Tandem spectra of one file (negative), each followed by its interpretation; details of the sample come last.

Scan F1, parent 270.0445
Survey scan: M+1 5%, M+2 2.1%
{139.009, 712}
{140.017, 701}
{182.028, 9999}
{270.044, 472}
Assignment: Probably not a sample metabolite as such: iron adduct ion, FeC10H16NO4-. Confidence 0.51. It comes off at 6.0 min.

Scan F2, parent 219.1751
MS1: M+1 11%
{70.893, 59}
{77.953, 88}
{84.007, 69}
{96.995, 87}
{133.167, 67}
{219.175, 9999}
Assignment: Tentative composition C15H23O-. It comes off at 7.9 min.

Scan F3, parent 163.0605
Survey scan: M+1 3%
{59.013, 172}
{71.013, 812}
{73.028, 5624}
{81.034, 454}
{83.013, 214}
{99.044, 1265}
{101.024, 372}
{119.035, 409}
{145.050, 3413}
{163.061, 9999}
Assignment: Tentative composition C6H11O5-. A better scan would help confirm this. Confidence 0.79. It comes off at 7.7 min.
Annotated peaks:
- 163.061: C6H11O5- (precursor)
- 145.050: C6H9O4-
- 119.035: C4H7O4-
- 101.024: C4H5O3-
- 99.044: C5H7O2-
- 73.028: C3H5O2-
- 71.013: C3H3O2-

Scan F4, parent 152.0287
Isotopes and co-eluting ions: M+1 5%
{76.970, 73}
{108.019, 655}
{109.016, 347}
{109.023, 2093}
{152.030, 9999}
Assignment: Mass differences fit HNCO to 109.023. It comes off at 8.6 min.

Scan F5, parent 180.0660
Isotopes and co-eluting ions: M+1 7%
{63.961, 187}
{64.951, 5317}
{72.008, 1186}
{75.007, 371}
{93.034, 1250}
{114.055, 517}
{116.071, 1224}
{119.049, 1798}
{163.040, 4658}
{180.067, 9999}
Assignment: The ion is C9H10NO3-. A better scan would help confirm this. It comes off at 9.4 min.

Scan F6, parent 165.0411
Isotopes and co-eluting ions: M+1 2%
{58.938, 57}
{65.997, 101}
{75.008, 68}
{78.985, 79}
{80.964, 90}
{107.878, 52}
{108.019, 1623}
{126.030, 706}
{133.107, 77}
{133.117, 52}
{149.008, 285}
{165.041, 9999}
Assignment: [M-H]- of C6H6N4O2; a weak lead is 1-Methylxanthine, Cn1c(=O)[nH]c2nc[nH]c2c1=O or something close to it. Confidence 0.60. It comes off at 6.0 min.
Annotated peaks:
- 165.041: C6H5N4O2- (precursor)
- 108.019: C4H2N3O-
Candidates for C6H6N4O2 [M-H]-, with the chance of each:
- 1-Methylxanthine, Cn1c(=O)[nH]c2nc[nH]c2c1=O (31%)
- not listed (69%)

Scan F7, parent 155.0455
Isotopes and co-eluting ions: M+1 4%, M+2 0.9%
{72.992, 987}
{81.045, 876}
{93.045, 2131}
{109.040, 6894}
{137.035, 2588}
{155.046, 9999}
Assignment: Mass differences fit H2O to 137.035, CH2O2 to 109.040, C2H2O3 to 81.045. It comes off at 8.3 min.

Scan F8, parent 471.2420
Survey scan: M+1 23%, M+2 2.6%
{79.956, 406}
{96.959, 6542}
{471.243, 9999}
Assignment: Tentative composition C24H39O7S-. A better scan would help confirm this. It comes off at 3.5 min.

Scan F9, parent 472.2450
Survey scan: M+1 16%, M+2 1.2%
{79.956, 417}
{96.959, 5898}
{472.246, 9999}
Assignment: Ion C24H39O7S-, likely [M-H]- of C24H40O7S; structure open. The selected precursor is its M+1 isotope peak. Confidence 0.90. It comes off at 3.5 min.

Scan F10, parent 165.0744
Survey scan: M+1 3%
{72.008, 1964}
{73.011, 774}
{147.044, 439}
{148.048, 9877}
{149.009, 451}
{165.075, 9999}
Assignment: Tentative composition C9H10NO2-. The selected precursor is its M+1 isotope peak. It comes off at 7.0 min.

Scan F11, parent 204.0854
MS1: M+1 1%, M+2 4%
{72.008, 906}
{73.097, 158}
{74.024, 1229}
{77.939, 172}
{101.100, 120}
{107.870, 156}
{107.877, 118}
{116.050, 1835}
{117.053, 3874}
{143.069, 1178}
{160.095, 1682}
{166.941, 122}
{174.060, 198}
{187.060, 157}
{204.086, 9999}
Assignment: Mass differences fit CO2 to 160.095. Small ions: 74.024 C2H4NO2-. Commonly read as 74.024 (glycinate), though other structures fit. It comes off at 8.3 min.

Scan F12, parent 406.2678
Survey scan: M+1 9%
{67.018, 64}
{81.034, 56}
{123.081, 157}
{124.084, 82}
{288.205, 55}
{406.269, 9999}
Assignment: The ion is C24H37O5-. The selected precursor is its M+1 isotope peak. Confidence 0.95. It comes off at 3.5 min.

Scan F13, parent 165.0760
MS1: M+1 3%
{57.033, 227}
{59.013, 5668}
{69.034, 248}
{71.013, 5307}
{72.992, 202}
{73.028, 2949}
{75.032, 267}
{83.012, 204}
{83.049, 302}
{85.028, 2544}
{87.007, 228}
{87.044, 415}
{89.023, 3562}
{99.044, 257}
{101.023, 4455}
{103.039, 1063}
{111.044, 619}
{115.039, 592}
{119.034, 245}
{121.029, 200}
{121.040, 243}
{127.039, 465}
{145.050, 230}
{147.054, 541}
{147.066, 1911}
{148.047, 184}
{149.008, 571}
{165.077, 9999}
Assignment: Tentative composition C6H13O5-. A better scan would help confirm this. It comes off at 8.0 min.

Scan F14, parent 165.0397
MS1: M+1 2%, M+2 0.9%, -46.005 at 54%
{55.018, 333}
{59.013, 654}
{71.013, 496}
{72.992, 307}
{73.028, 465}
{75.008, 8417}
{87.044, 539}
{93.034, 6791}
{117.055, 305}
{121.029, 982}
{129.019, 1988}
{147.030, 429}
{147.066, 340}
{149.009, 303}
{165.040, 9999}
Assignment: The ion is C5H9O6-. A better scan would help confirm this. It comes off at 9.2 min.

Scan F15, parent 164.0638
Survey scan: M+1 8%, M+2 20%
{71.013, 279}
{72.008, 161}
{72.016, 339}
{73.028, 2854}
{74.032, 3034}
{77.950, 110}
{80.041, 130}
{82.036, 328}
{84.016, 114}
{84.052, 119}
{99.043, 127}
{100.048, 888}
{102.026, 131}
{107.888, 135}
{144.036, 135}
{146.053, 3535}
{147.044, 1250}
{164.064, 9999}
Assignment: Mass differences fit H2O to 146.053, CH2O2 + H2O to 100.048. It comes off at 7.9 min.

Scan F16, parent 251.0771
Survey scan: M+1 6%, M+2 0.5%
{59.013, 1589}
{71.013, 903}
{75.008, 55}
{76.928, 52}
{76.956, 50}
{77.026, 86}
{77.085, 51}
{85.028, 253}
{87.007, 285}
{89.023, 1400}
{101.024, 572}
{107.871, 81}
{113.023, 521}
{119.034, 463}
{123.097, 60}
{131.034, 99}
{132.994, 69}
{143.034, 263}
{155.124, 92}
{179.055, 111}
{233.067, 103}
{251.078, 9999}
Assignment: The ion is C9H15O8-. A better scan would help confirm this. It comes off at 9.4 min.

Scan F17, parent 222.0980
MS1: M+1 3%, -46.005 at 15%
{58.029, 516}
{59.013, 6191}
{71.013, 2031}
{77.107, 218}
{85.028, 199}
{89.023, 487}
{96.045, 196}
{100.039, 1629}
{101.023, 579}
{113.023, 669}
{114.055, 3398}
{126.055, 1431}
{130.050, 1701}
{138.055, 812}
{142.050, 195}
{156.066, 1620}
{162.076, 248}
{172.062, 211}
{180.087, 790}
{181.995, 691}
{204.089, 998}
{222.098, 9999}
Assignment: Mass differences fit H2O to 204.089, C2H2O to 180.087. Small ions: 71.013 C3H3O2-. It comes off at 8.6 min.

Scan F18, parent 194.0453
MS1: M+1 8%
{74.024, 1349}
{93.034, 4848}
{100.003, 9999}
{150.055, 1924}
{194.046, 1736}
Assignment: Tentative composition C9H8NO4-. This spectrum alone may not be enough to confirm it. It comes off at 7.1 min.

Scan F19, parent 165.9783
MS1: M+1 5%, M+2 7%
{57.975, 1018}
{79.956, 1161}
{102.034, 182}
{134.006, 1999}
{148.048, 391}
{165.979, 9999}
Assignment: [M-H]- of C7H5NS2, probably 2-Mercaptobenzothiazole, Sc1nc2ccccc2s1. It comes off at 3.8 min.

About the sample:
Organism: Homo sapiens
MS platform: Thermo Q Exactive HF hybrid Orbitrap
This injection: clinical group: not peanut allergic (tolerant); time: infancy; material: feces; allergic infant: Tolerant infant; chromatography: HILIC; SeQuant ZIC-pHILIC (150 x 2.1 mm,5um)
Study: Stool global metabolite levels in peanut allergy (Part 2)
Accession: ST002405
